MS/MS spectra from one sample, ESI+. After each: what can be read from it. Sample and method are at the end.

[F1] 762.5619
major, over 20%: 184.073 [C5H15NO4P+] 621.488 [C34H70O7P+] 762.562 [C41H81NO9P+ precursor]. minor, up to 20%: 185.075 476.301 [C20H47NO9P+] 504.345 548.475 570.462 [C33H65NO4P+] 573.482 577.517 [C37H69O4+] 579.499 [C36H67O5+] 694.458 703.503 704.592 745.458 760.091.
Tentatively the lipid PS O-35:1 (C41H80NO9P, [M+H]+). (p = 0.64). RT = 5.7 min

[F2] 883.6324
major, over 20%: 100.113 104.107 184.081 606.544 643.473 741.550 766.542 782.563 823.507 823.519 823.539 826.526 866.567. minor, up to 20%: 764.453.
By mass alone: 104.107 C5H14NO+, 100.113 C6H14N+. Possible markers: 104.107 (choline). No formula scored well. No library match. RT = 5.8 min

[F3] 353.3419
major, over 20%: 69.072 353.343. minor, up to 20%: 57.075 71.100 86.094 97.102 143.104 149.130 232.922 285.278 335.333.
The ion is C23H45O2+. A better scan would help confirm this. RT = 5.2 min

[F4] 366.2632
major, over 20%: 88.112 [C5H14N+] 284.293. minor, up to 20%: 88.077 [C4H10NO+] 279.093 366.265 [C21H36NO4+ precursor].
Best ion formula, uncertain: C21H36NO4+. A better scan would help confirm this. (p = 0.81). RT = 5.1 min

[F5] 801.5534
major, over 20%: 219.174 [C15H23O+] 784.527 [C48H70N3O6+] 801.553 [C48H73N4O6+ precursor]. minor, up to 20%: 203.143 728.463.
[M+NH4]+ of C48H69N3O6; best candidate, uncertain: Irganox 3114, CC(C)(C)c1cc(Cn2c(=O)n(Cc3cc(C(C)(C)C)c(O)c(C(C)(C)C)c3)c(=O)n(Cc3cc(C(C)(C)C)c(O)c(C(C)(C)C)c3)c2=O)cc(C(C)(C)C)c1O. (p = 0.65). RT = 5.7 min.
Structure candidates for C48H69N3O6 [M+NH4]+, most likely first: Irganox 3114, CC(C)(C)c1cc(Cn2c(=O)n(Cc3cc(C(C)(C)C)c(O)c(C(C)(C)C)c3)c(=O)n(Cc3cc(C(C)(C)C)c(O)c(C(C)(C)C)c3)c2=O)cc(C(C)(C)C)c1O (65%); other (35%)

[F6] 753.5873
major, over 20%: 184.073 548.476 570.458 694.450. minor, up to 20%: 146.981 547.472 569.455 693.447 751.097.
Best ion formula, uncertain: C43H82N2O6P+. RT = 5.7 min

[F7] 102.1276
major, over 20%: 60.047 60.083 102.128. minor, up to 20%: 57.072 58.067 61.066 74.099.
Best ion formula, uncertain: C6H16N+. RT = 5.8 min

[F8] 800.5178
major, over 20%: 800.520 [C44H76NNaO8P+ precursor]. minor, up to 20%: 146.980 184.072 185.075 595.471 613.516 617.453 741.446 [C41H67NaO8P+] 742.542.
Tentatively the lipid PC 36:6 (C44H76NO8P, [M+Na]+). (p = 0.60). RT = 5.6 min

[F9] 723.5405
major, over 20%: 540.477 664.470 [C36H68NNaO6P+] 723.543 [C39H77N2NaO6P+ precursor]. minor, up to 20%: 146.981 500.484 721.216.
Tentatively the lipid SM 34:2;O2 (C39H77N2O6P, [M+Na]+). (p = 0.55). RT = 5.3 min

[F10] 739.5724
major, over 20%: 184.073 556.503 598.491 739.569 [C40H81N2NaO6P+ precursor]. minor, up to 20%: 146.979 185.072 311.258 337.271 597.489 624.500 680.498 [C37H72NNaO6P+] 704.533 705.592 725.559 [C39H79N2NaO6P+].
Probably SM 35:1;O2, C40H81N2O6P, as [M+Na]+. (p = 0.71). RT = 5.8 min

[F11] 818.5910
major, over 20%: 184.072 [C9H12O4+•] 784.583 800.578 [C44H83NO9P+] 818.590 [C44H85NO10P+ precursor]. minor, up to 20%: 219.172 236.236 265.273 282.111 476.477 492.485 494.487 504.288 524.376 565.348 576.265 635.460 638.442 678.476 689.397 697.521 698.519 714.496 758.529 [C41H77NO9P+] 759.458 760.589 782.563 [C44H81NO8P+] 783.515 788.023.
Tentatively the lipid PC 36:2;O2 (C44H84NO10P, [M+H]+). (p = 0.53). RT = 5.2 min

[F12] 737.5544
major, over 20%: 678.482 [C37H70NNaO6P+] 737.557 [C40H79N2NaO6P+ precursor]. minor, up to 20%: 184.073 554.491 735.163.
C40H79N2NaO6P+; most likely C40H79N2O6P as [M+Na]+. No structure assigned. (p = 0.96). RT = 5.8 min

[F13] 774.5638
major, over 20%: 774.561 [C42H81NO9P+ precursor]. minor, up to 20%: 146.981 184.072 [C5H15NO4P+] 416.189 444.219 445.218 504.296 591.438 [C32H64O7P+] 591.490 [C37H68O3P+] 625.405 638.465 655.415 697.525 698.531 [C36H77NO9P+] 714.428 714.485 715.433 739.534 756.552 [C42H79NO8P+].
Best ion formula, uncertain: C42H81NO9P+. (p = 0.76). RT = 5.1 min

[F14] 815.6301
major, over 20%: 184.073 [C5H15NO4P+] 757.557 [C42H80NO8P+•] 815.628 [C45H88N2O8P+ precursor]. minor, up to 20%: 86.098 185.075 198.087 [C10H14O4+•] 219.178 413.263 569.455 619.476 [C33H68N2O6P+] 620.476 631.468 [C35H68O7P+] 632.469 696.473 730.534 [C40H77NO8P+] 743.463 744.471 744.553 [C41H79NO8P+] 744.586 752.523 753.531 755.530 756.474 756.550 [C42H79NO8P+] 786.035 797.655 802.542 803.536.
Best ion formula, uncertain: C45H88N2O8P+. A better scan would help confirm this. (p = 0.72). RT = 5.8 min

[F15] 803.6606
major, over 20%: 184.073 [C5H15NO4P+] 803.666 [C45H92N2O7P+ precursor]. minor, up to 20%: 185.076 413.267 620.474 662.491 664.469 723.543 743.458 744.465 774.034.
Tentatively the lipid SM 40:1;O3 (C45H91N2O7P, [M+H]+). (p = 0.63). RT = 5.5 min

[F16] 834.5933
major, over 20%: 492.479 [C32H62NO2+] 816.586 [C44H82NO12+] 834.595 [C44H84NO13+ precursor]. minor, up to 20%: 184.072 [C9H12O4+•] 236.237 [C16H30N+] 254.246 264.268 [C18H34N+] 462.466 474.468 [C32H60NO+] 510.488 [C32H64NO3+] 651.502 [C35H71O10+] 651.531 [C43H71O4+] 651.591 654.528 [C38H72NO7+] 672.542 697.530 704.400 749.470 773.504 774.452 774.517 [C41H74O13+•] 775.488 775.525 776.491 817.528.
Tentatively the lipid Hex2Cer 32:1;O2 (C44H83NO13, [M+H]+). (p = 0.56). RT = 5.2 min

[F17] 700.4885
major, over 20%: 517.481 [C31H65O5+] 641.473 700.490 [C36H72NNaO8P+ precursor]. minor, up to 20%: 146.981 [C2H5NaO4P+] 184.072 494.488 495.444 495.496 516.474 517.424 640.469 641.419 [C33H63NaO8P+] 694.533 698.274.
Probably PC 28:0, C36H72NO8P, as [M+Na]+. A better scan would help confirm this. (p = 0.71). RT = 5.5 min

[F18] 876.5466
major, over 20%: 876.552 [C50H80NNaO8P+ precursor]. minor, up to 20%: 184.072 577.518 651.532 693.485 758.574 778.538 794.506 816.509 817.481 [C47H71NaO8P+] 854.569.
C50H80NNaO8P+; most likely C50H80NO8P as [M+Na]+. No structure assigned. Class: Glycerophospholipids. A better scan would help confirm this. (p = 0.78). RT = 5.8 min

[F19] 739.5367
major, over 20%: 680.462 [C36H68NNaO7P+] 739.536 [C39H77N2NaO7P+ precursor]. minor, up to 20%: 556.470 622.474 681.556 697.524 737.149.
Probably SM 34:2;O3, C39H77N2O7P, as [M+Na]+. (p = 0.89). RT = 5.1 min

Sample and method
Organism or sample type: Homo sapiens
Preparation in this study: Serum lipid extraction.
Method: LC-QTOF positive mode
Clinical group: benign multiple sclerosis
Material: serum
Data set: Metabolomics Workbench ST000688 - GNPS - Biomarkers for different types of Multiple Scelerosis (MS) (BMS vs SPMS lipidomics)
MassIVE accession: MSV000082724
